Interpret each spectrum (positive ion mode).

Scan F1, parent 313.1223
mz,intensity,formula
313.1212,514,C14H21N2O4S+ precursor
295.0981,103,
278.0981,135,
220.0793,113,C12H14NOS+
190.1051,128,
182.0832,103,
180.0511,337,
179.0797,113,C9H11N2O2+
179.0481,999,
170.0589,113,C11H8NO+
167.0700,96,C9H11O3+
162.0205,503,
152.1053,96,C9H14NO+
149.0608,103,C9H9O2+
144.0094,220,
143.1184,145,C7H15N2O+
136.0730,124,
135.0807,333,C9H11O+
129.1009,128,C6H13N2O+
117.0691,829,C9H9+
105.0697,829,C8H9+
91.0541,730,C7H7+
Call: C14H21N2O4S+; most likely C14H20N2O4S as [M+H]+. No structure assigned. Likely class: Carboxylic acids and derivatives. A better scan would help confirm this. Observed at 2.3 min.

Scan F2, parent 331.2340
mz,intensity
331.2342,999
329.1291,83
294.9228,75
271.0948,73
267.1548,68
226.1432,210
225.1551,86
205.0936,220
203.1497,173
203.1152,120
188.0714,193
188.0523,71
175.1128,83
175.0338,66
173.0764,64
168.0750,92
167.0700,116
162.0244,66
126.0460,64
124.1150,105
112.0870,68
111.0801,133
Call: Formula: undetermined. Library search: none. Observed at 2.2 min.

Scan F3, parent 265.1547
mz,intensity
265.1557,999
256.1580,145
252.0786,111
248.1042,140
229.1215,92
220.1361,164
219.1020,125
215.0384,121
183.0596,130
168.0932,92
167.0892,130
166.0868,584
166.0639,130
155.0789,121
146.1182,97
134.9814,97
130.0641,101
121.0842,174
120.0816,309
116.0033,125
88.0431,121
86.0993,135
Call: Ion formula probably C14H21N2O3+. Observed at 2.1 min.

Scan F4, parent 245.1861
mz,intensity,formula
245.1858,999,C12H25N2O3+ precursor
243.1449,48,
236.0888,55,
232.0670,52,
214.0438,52,
213.1154,46,
211.1342,53,
198.1341,50,
188.1083,48,
181.0524,75,
164.0461,52,
158.9970,63,
153.1383,46,C9H17N2+
153.0915,52,C9H13O2+
140.0960,48,
132.1009,59,C6H14NO2+
129.1030,61,C6H13N2O+
129.0668,48,C5H9N2O2+
109.1038,48,
87.1017,57,
86.0963,672,C5H12N+
83.0846,61,C6H11+
Call: C12H25N2O3+; most likely C12H24N2O3 as [M+H]+. No structure assigned. Observed at 2.2 min.
Possible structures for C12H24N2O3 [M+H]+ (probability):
Leucylleucine, CC(C)CC(N)C(=O)NC(CC(C)C)C(=O)O, p=11%
H-Leu-Ile-OH, CCC(C)C(NC(=O)C(N)CC(C)C)C(=O)O, p=4%
2-[[(2S)-2-amino-4-methylpentanoyl]amino]hexanoic acid, CCCCC(NC(=O)C(N)CC(C)C)C(=O)O, p=4%
not listed, p=81%

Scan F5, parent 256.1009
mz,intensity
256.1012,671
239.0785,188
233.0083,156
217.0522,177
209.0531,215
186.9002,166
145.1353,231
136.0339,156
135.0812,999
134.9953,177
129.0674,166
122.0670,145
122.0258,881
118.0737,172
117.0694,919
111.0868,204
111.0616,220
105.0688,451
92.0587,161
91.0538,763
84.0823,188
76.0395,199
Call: Mass differences fit C6H12O6 to 76.0395. Small ions: 84.0823 C5H10N+, 76.0395 C2H6NO2+. Ranked ion formulas (unconfirmed): C12H18NO3S+ (61% of fragment height). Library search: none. Observed at 2.1 min.

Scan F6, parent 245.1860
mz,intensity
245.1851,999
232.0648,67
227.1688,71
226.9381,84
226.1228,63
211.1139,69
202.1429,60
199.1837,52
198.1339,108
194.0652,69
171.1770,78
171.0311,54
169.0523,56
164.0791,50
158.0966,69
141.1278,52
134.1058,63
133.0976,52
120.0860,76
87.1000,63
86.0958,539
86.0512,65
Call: Ion formula probably C12H25N2O3+. Observed at 2.2 min.

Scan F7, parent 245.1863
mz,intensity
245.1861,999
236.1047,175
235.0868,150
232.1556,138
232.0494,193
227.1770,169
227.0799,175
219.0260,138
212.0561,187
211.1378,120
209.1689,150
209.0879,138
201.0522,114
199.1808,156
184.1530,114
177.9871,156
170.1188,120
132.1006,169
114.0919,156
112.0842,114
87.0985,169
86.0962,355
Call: C12H25N2O3+; most likely C12H24N2O3 as [M+H]+. No structure assigned. Observed at 2.2 min.

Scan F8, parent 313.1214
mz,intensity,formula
313.1215,555,C14H21N2O4S+ precursor
305.6977,111,
283.0619,115,
270.0966,103,
258.0490,126,
234.1839,111,
209.0105,111,
201.0339,176,C7H9N2O3S+
180.0515,199,
179.0485,999,
162.0224,325,C5H8NO3S+
144.1202,134,
136.0830,138,
135.0809,413,C9H11O+
118.0713,226,
117.1324,103,
117.0677,360,C4H9N2O2+
105.0703,291,C8H9+
102.0919,115,C5H12NO+
98.0322,100,
91.0554,329,C7H7+
76.0154,157,
Call: C14H21N2O4S+; most likely C14H20N2O4S as [M+H]+. No structure assigned. Likely class: Carboxylic acids and derivatives. A better scan would help confirm this. Observed at 2.2 min.

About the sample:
Sample origin: Homo sapiens
Instrument: maXis
Sample: clinical group: healthy; method: reverse phase C18, positive ESI, Maxis Impact II; time: Week 7; material: skin swab, armpit
Data set: Lululemon clothes study
Keywords: clothes, beauty
Repository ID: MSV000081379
